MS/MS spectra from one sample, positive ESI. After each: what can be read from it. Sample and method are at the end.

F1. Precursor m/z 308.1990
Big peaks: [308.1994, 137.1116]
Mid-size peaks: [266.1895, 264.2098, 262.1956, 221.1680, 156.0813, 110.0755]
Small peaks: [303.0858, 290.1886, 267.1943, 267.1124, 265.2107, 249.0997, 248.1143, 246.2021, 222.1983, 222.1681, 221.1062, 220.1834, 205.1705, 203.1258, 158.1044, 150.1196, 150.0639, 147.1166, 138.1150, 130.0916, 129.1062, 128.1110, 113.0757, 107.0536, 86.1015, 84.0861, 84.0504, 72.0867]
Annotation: Likely formula C16H25N3O3 ([M+H]+, ion C16H26N3O3+). RT = 143 s

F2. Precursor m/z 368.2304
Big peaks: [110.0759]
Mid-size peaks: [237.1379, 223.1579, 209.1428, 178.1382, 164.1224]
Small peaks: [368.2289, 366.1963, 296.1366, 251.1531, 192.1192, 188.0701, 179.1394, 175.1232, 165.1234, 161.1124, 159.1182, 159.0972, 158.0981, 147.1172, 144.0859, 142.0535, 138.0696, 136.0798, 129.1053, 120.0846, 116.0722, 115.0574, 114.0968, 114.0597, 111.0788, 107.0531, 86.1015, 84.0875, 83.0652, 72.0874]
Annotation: The ion is C17H30N5O4+. Some main peaks are unassigned, so the spectrum may be mixed. RT = 150 s

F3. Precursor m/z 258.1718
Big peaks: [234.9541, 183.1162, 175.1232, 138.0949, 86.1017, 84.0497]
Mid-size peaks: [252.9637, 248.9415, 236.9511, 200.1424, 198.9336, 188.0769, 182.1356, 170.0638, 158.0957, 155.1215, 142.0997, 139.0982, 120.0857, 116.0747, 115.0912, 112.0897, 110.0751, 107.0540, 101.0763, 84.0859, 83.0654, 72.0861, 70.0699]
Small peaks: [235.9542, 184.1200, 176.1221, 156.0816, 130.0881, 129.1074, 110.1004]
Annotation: Unassigned. RT = 148 s

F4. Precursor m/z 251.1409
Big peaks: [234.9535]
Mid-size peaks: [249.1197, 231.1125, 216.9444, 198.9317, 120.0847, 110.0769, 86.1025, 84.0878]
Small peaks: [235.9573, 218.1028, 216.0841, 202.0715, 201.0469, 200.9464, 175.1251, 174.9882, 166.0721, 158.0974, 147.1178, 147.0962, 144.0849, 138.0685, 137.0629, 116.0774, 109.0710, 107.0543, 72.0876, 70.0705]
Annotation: Unassigned. RT = 147 s

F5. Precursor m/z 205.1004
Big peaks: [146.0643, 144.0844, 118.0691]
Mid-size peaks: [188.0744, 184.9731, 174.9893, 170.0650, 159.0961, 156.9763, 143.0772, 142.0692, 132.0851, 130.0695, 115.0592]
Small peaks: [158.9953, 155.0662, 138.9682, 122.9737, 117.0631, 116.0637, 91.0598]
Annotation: Likely formula C11H12N2O2 ([M+H]+, ion C11H13N2O2+). Some main peaks are unassigned, so the spectrum may be mixed. RT = 131 s

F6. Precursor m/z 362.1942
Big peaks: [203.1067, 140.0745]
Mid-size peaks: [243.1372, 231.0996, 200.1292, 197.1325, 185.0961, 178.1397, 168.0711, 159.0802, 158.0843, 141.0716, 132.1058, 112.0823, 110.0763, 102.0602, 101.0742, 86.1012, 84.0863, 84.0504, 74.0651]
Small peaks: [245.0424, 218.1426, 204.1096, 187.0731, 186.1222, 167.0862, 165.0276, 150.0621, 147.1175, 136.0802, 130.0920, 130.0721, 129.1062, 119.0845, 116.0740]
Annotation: Likely formula C15H27N3O7 ([M+H]+, ion C15H28N3O7+). RT = 149 s

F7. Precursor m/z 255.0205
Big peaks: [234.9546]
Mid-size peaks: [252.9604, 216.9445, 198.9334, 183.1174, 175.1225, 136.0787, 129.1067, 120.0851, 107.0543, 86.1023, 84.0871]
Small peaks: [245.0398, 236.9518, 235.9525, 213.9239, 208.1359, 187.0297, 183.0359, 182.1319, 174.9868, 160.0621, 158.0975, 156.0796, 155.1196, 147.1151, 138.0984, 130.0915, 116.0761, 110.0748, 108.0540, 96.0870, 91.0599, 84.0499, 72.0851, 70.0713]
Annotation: Reads as inorganic or metal-containing ion. A better scan would help confirm this. (p = 0.78). RT = 147 s

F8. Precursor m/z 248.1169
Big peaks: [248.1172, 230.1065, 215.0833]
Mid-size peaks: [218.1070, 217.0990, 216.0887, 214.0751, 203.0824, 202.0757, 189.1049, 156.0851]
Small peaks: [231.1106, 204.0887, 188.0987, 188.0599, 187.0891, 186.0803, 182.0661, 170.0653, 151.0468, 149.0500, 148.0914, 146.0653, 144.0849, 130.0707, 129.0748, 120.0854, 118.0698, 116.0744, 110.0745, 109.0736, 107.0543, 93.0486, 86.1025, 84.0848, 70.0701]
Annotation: Losses from the precursor: H2O to 230.1065, CH2O to 218.1070, C2H6O to 202.0757. RT = 150 s

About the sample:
Organism or sample type: Mus musculus
Mass spectrometer: impact
Material: feces
Extract: 50% methanol
Health: Chagas disease (infected)
Method: LC-MS C18 positive ESI, maXis Impact
Infection phase: pre
Treatment: Trypanosoma cruzi infection (CL+Luc)
Time: day 0 post-infection
Latitude and longitude as deposited: 32.84 N, 117.26 W
